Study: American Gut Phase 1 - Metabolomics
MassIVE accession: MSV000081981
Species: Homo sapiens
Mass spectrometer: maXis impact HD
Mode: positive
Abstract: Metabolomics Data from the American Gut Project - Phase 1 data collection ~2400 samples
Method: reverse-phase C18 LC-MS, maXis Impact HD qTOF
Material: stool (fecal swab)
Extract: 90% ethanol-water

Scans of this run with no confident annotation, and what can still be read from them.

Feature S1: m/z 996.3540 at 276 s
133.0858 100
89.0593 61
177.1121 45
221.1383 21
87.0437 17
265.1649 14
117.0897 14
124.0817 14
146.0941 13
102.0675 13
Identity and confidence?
Small ions: 89.0593 C4H9O2+, 87.0437 C4H7O2+.

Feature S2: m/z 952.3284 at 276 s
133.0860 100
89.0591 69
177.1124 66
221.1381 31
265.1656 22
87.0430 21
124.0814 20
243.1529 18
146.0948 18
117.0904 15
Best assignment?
Small ions: 89.0591 C4H9O2+, 87.0430 C4H7O2+.

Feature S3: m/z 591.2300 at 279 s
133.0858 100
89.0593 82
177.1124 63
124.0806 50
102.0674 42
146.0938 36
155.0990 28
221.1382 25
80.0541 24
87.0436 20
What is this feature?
Small ions: 89.0593 C4H9O2+, 87.0436 C4H7O2+.

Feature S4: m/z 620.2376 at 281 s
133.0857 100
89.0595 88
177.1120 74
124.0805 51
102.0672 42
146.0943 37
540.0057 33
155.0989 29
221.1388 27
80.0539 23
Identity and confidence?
Small ions: 89.0595 C4H9O2+.

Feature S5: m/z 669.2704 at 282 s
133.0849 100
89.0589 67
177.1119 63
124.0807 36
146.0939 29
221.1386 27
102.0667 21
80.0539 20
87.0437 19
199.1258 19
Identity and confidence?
Small ions: 89.0589 C4H9O2+, 87.0437 C4H7O2+.

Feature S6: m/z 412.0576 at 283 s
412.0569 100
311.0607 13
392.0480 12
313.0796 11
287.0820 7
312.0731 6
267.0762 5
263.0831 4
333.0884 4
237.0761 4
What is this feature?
Tentatively Carboxylic acid celecoxib, NS(=O)(=O)c1ccc(-n2nc(C(F)(F)F)cc2-c2ccc(C(=O)O)cc2)cc1 (C17H12F3N3O4S, [M+H]+). Estimated probability 0.68.
Assigned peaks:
  237.0761 = C13H10F3N+•
  263.0831 = C13H12FN2O3+
  311.0607 = C17H9F2N2O2+
  312.0731 = C17H9F3N3+ (loss of H4O4S)
  392.0480 = C17H12F2N3O4S+ (loss of HF)
  412.0569 = precursor
Possible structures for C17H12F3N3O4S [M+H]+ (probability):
  Carboxylic acid celecoxib, NS(=O)(=O)c1ccc(-n2nc(C(F)(F)F)cc2-c2ccc(C(=O)O)cc2)cc1: 0.68
  none of these: 0.32

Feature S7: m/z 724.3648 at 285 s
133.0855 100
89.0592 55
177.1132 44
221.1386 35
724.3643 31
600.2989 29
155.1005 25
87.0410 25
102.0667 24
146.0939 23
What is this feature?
Small ions: 89.0592 C4H9O2+.

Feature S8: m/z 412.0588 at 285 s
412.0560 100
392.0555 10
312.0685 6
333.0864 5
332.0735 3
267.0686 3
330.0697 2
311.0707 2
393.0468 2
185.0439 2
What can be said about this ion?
Likely formula C17H12F3N3O4S ([M+H]+, ion C17H13F3N3O4S+).

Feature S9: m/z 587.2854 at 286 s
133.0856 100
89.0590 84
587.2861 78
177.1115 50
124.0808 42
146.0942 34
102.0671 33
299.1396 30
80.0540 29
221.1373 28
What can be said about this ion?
Best ion formula, uncertain: C33H39N4O6+. A better scan would help confirm this. Estimated probability 0.76.
Assigned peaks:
  299.1396 = C17H19N2O3+
  587.2861 = precursor
Possible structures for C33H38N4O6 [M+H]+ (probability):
  CC=C1C(=Cc2[nH]c(C=c3[nH]c(=CC4=NC(=O)C(CC)=C4C)c(C)c3CCC(=O)O)c(CCC(=O)O)c2C)N=C(O)C1C: 0.15
  C=Cc1c(CC2=NC(=O)C(CCC(=O)O)=C2C)[nH]c(Cc2[nH]c(CC3=NC(=O)C(CCC(=O)O)=C3C)c(C)c2CC)c1C: 0.03
  none of these: 0.82

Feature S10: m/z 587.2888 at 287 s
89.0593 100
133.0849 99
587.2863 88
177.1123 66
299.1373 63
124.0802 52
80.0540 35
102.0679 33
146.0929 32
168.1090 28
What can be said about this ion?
Best ion formula, uncertain: C33H39N4O6+. A better scan would help confirm this. Estimated probability 0.76.
Assigned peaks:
  146.0929 = C5H12N3O2+
  299.1373 = C17H19N2O3+
  587.2863 = precursor
Possible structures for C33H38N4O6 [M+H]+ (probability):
  CC=C1C(=Cc2[nH]c(C=c3[nH]c(=CC4=NC(=O)C(CC)=C4C)c(C)c3CCC(=O)O)c(CCC(=O)O)c2C)N=C(O)C1C: 0.10
  C=Cc1c(CC2=NC(=O)C(CCC(=O)O)=C2C)[nH]c(Cc2[nH]c(CC3=NC(=O)C(CCC(=O)O)=C3C)c(C)c2CC)c1C: 0.03
  C=CC1=C(C)C(=Cc2[nH]c(Cc3[nH]c(C=C4NC(=O)C(C=C)=C4C)c(C)c3CCC(O)O)c(CCC(=O)O)c2C)NC1=O: 0.03
  none of these: 0.84

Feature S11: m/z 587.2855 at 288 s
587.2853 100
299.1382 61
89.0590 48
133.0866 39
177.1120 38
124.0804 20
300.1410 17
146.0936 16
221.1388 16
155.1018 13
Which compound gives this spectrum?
Best ion formula, uncertain: C33H39N4O6+. Likely class: Tetrapyrroles and derivatives. A better scan would help confirm this. Estimated probability 0.81.
Assigned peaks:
  299.1382 = C17H19N2O3+
  587.2853 = precursor
Possible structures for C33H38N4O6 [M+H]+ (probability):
  CC=C1C(=Cc2[nH]c(C=c3[nH]c(=CC4=NC(=O)C(CC)=C4C)c(C)c3CCC(=O)O)c(CCC(=O)O)c2C)N=C(O)C1C: 0.15
  C=Cc1c(CC2=NC(=O)C(CCC(=O)O)=C2C)[nH]c(Cc2[nH]c(CC3=NC(=O)C(CCC(=O)O)=C3C)c(C)c2CC)c1C: 0.03
  none of these: 0.82

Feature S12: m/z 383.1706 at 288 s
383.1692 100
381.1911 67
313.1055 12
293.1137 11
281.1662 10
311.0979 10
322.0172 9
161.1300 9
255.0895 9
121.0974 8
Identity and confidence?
Not annotated.

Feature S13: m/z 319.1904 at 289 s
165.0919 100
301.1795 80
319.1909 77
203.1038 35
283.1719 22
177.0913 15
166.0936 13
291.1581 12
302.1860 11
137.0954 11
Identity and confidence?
Composition C19H27O4+; not identified further. A better scan would help confirm this.

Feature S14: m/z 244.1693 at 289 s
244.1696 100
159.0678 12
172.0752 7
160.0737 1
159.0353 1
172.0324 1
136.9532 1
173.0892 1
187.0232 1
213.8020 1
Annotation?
Likely formula C16H21NO ([M+H]+, ion C16H22NO+). A better scan would help confirm this. Estimated probability 0.78.
Assigned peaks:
  159.0678 = C10H9NO+•
  172.0752 = C11H10NO+ (loss of C5H12)
  244.1696 = precursor

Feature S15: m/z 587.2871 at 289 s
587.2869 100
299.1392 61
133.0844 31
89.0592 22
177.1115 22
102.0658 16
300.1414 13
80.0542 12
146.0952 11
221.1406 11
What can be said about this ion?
Likely formula C33H38N4O6 ([M+H]+, ion C33H39N4O6+). Likely class: Tetrapyrroles and derivatives. Estimated probability 0.78.
Assigned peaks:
  102.0658 = C3H8N3O+
  146.0952 = C10H12N+
  299.1392 = C17H19N2O3+
  587.2869 = precursor
Possible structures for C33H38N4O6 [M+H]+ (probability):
  C=CC1=C(C)C(=O)NC1=Cc1[nH]c(Cc2[nH]c(CC3NC(=O)C(C=C)=C3C)c(C)c2CCC(=O)O)c(CCC(=O)O)c1C: 0.30
  none of these: 0.70

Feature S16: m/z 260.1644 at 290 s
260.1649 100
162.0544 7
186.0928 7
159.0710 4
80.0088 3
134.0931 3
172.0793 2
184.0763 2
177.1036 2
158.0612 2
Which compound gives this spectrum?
Best ion formula, uncertain: C16H22NO2+.

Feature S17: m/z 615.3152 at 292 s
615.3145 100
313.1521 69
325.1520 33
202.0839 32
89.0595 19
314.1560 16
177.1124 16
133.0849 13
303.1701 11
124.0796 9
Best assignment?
Tentatively Urobilinogen, CCC1=C(C)C(Cc2[nH]c(Cc3[nH]c(CC4NC(=O)C(C)=C4CC)c(C)c3CCC(=O)O)c(CCC(=O)O)c2C)NC1=O (C33H44N4O6, [M+Na]+). Likely class: Tetrapyrroles and derivatives. Estimated probability 0.52.
Assigned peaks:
  202.0839 = C10H13NNaO2+
  615.3145 = precursor
Possible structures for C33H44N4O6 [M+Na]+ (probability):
  Urobilinogen, CCC1=C(C)C(Cc2[nH]c(Cc3[nH]c(CC4NC(=O)C(C)=C4CC)c(C)c3CCC(=O)O)c(CCC(=O)O)c2C)NC1=O: 0.52
  CCC1=C(C)C(Cc2[nH]c(Cc3[nH]c(CC4NC(=O)C(CC)=C4C)c(C)c3CCC(=O)O)c(CCC(=O)O)c2C)NC1=O: 0.10
  none of these: 0.38

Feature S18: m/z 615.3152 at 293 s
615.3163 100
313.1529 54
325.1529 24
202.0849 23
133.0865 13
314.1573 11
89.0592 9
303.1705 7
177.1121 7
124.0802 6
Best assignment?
Tentatively Urobilinogen, CCC1=C(C)C(Cc2[nH]c(Cc3[nH]c(CC4NC(=O)C(C)=C4CC)c(C)c3CCC(=O)O)c(CCC(=O)O)c2C)NC1=O (C33H44N4O6, [M+Na]+). Likely class: Tetrapyrroles and derivatives. Estimated probability 0.52.
Assigned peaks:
  202.0849 = C12H12NO2+
  615.3163 = precursor
Possible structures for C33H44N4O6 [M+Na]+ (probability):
  Urobilinogen, CCC1=C(C)C(Cc2[nH]c(Cc3[nH]c(CC4NC(=O)C(C)=C4CC)c(C)c3CCC(=O)O)c(CCC(=O)O)c2C)NC1=O: 0.52
  CCC1=C(C)C(Cc2[nH]c(Cc3[nH]c(CC4NC(=O)C(CC)=C4C)c(C)c3CCC(=O)O)c(CCC(=O)O)c2C)NC1=O: 0.16
  none of these: 0.32

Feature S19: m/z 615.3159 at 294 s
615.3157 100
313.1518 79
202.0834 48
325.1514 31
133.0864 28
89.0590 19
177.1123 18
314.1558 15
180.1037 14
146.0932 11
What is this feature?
Tentatively Urobilinogen, CCC1=C(C)C(Cc2[nH]c(Cc3[nH]c(CC4NC(=O)C(C)=C4CC)c(C)c3CCC(=O)O)c(CCC(=O)O)c2C)NC1=O (C33H44N4O6, [M+Na]+). Likely class: Tetrapyrroles and derivatives. Estimated probability 0.52.
Assigned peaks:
  146.0932 = C8H13NNa+
  202.0834 = C10H13NNaO2+
  615.3157 = precursor
Possible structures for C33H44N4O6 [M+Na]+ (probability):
  Urobilinogen, CCC1=C(C)C(Cc2[nH]c(Cc3[nH]c(CC4NC(=O)C(C)=C4CC)c(C)c3CCC(=O)O)c(CCC(=O)O)c2C)NC1=O: 0.52
  CCC1=C(C)C(Cc2[nH]c(Cc3[nH]c(CC4NC(=O)C(CC)=C4C)c(C)c3CCC(=O)O)c(CCC(=O)O)c2C)NC1=O: 0.10
  none of these: 0.38

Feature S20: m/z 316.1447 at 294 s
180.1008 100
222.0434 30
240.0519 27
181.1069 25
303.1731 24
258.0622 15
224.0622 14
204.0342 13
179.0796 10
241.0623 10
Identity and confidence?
Probably not a sample metabolite as such: calcium adduct ion, CaC13H26NO5+. Estimated probability 0.51.

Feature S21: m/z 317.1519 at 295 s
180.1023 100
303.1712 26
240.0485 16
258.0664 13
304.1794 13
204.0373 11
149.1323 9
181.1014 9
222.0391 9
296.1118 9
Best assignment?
Small ions: 149.1323 C11H17+.

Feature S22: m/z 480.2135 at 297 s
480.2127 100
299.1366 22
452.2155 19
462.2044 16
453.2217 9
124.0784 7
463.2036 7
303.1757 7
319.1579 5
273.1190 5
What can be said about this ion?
Best ion formula, uncertain: C26H30N3O6+. A better scan would help confirm this. Estimated probability 0.69.
Assigned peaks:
  273.1190 = C12H19NO6+•
  303.1757 = C22H23O+
  319.1579 = C21H21NO2+•
  452.2155 = C25H30N3O5+ (loss of CO)
  480.2127 = precursor

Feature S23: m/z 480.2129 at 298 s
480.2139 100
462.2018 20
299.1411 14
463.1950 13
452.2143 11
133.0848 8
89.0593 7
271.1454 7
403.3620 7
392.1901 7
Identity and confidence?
Best ion formula, uncertain: C26H30N3O6+. A better scan would help confirm this. Estimated probability 0.66.
Assigned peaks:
  452.2143 = C25H30N3O5+ (loss of CO)
  462.2018 = C26H28N3O5+ (loss of H2O)
  480.2139 = precursor

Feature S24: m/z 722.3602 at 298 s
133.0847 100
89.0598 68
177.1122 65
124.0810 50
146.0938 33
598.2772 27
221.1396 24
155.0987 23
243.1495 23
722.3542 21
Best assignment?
Small ions: 89.0598 C4H9O2+.

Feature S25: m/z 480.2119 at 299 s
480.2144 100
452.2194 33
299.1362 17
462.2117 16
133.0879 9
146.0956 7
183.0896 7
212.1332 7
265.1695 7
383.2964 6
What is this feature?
Best ion formula, uncertain: C26H30N3O6+. A better scan would help confirm this. Estimated probability 0.67.
Assigned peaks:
  146.0956 = C10H12N+
  183.0896 = C9H13NO3+•
  265.1695 = C18H21N2+
  299.1362 = C14H21NO6+•
  452.2194 = C25H30N3O5+ (loss of CO)
  480.2144 = precursor

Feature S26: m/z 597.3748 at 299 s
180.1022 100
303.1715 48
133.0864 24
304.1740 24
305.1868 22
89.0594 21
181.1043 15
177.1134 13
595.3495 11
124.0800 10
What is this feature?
Small ions: 89.0594 C4H9O2+.

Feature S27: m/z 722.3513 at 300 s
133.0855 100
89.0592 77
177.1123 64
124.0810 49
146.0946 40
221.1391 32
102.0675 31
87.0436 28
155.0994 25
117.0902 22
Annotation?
Small ions: 89.0592 C4H9O2+, 87.0436 C4H7O2+.

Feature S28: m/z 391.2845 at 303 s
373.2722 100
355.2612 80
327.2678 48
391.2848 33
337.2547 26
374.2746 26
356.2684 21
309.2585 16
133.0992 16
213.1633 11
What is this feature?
Tentatively 12-Ketolithocholic acid, CC(CCC(=O)O)C1CCC2C3CCC4CC(O)CCC4(C)C3CC(=O)C12C (C24H38O4, [M+H]+). Likely class: Steroids and steroid derivatives. Estimated probability 0.57.
Assigned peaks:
  213.1633 = C16H21+
  309.2585 = C23H33+ (loss of CH6O4)
  327.2678 = C23H35O+ (loss of CH2O2 + H2O)
  355.2612 = C24H35O2+ (loss of 2 H2O)
  356.2684 = C24H36O2+•
  373.2722 = C24H37O3+ (loss of H2O)
  391.2848 = precursor
Possible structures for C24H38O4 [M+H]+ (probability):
  12-Ketolithocholic acid, CC(CCC(=O)O)C1CCC2C3CCC4CC(O)CCC4(C)C3CC(=O)C12C: 0.57
  CC(CCC(=O)O)C1CCC2C3CCC4CCCCC4(C)C3C(=O)C(O)C12C: 0.07
  3beta-Hydroxy-11-oxo-5beta-cholan-24-oic Acid, CC(CCC(=O)O)C1CCC2C3CCC4CC(O)CCC4(C)C3C(=O)CC12C: 0.04
  3a,7k-chenodeoxy-cholic-acid, CC(CCC(=O)O)C1CCC2C3C(=O)CC4CC(O)CCC4(C)C3CCC12C: 0.04
  7beta-Hydroxy-12-oxo-5beta-cholan-24-oic Acid, CC(CCC(=O)O)C1CCC2C3C(O)CC4CCCCC4(C)C3CC(=O)C12C: 0.04
  none of these: 0.24

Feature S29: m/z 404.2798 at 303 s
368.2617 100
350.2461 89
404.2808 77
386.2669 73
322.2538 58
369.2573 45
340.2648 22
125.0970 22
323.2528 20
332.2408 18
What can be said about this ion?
Composition C24H38NO4+; not identified further.

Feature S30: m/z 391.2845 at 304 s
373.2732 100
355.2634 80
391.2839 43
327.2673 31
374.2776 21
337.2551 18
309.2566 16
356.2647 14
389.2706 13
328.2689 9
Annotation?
Composition C24H39O4+; not identified further. Likely class: Steroids and steroid derivatives. A better scan would help confirm this. Estimated probability 0.98.
Assigned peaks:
  309.2566 = C23H33+ (loss of CH6O4)
  327.2673 = C23H35O+ (loss of CH2O2 + H2O)
  355.2634 = C24H35O2+ (loss of 2 H2O)
  373.2732 = C24H37O3+ (loss of H2O)
  391.2839 = precursor
Possible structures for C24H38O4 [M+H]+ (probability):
  12-Ketolithocholic acid, CC(CCC(=O)O)C1CCC2C3CCC4CC(O)CCC4(C)C3CC(=O)C12C: 0.20
  3beta-Hydroxy-11-oxo-5beta-cholan-24-oic Acid, CC(CCC(=O)O)C1CCC2C3CCC4CC(O)CCC4(C)C3C(=O)CC12C: 0.06
  7alpha-hydroxy-3-oxo-5beta-cholan-24-oate, CC(CCC(=O)O)C1CCC2C3C(O)CC4CC(=O)CCC4(C)C3CCC12C: 0.03
  3a,7k-chenodeoxy-cholic-acid, CC(CCC(=O)O)C1CCC2C3C(=O)CC4CC(O)CCC4(C)C3CCC12C: 0.03
  none of these: 0.68

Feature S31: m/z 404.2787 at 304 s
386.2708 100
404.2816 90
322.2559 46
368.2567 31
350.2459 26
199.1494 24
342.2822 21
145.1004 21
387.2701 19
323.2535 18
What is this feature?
Best ion formula, uncertain: C24H38NO4+.

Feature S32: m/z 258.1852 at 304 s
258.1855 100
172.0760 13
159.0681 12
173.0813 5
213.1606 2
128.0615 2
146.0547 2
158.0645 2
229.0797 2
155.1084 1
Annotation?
Likely formula C17H23NO ([M+H]+, ion C17H24NO+). A better scan would help confirm this. Estimated probability 0.91.
Assigned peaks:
  128.0615 = C10H8+•
  159.0681 = C10H9NO+•
  172.0760 = C11H10NO+ (loss of C6H14)
  258.1855 = precursor
Possible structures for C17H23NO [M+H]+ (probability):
  2-n-octyl-4-hydroxyquinoline, CCCCCCCCc1cc(=O)c2ccccc2[nH]1: 0.30
  2-(5-methylheptyl)-1H-quinolin-4-one, CCC(C)CCCCc1cc(=O)c2ccccc2[nH]1: 0.09
  2-(6-methylheptyl)-1H-quinolin-4-one, CC(C)CCCCCc1cc(=O)c2ccccc2[nH]1: 0.04
  2-(4-methylheptyl)-1H-quinolin-4-one, CCCC(C)CCCc1cc(=O)c2ccccc2[nH]1: 0.03
  none of these: 0.54

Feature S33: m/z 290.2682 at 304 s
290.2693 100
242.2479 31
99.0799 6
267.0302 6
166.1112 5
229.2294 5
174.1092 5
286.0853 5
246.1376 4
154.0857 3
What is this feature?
Likely formula C16H35NO3 ([M+H]+, ion C16H36NO3+).

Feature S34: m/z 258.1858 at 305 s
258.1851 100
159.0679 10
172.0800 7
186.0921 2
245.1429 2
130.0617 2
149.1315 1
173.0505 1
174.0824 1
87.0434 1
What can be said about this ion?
Composition C17H24NO+; not identified further. A better scan would help confirm this.
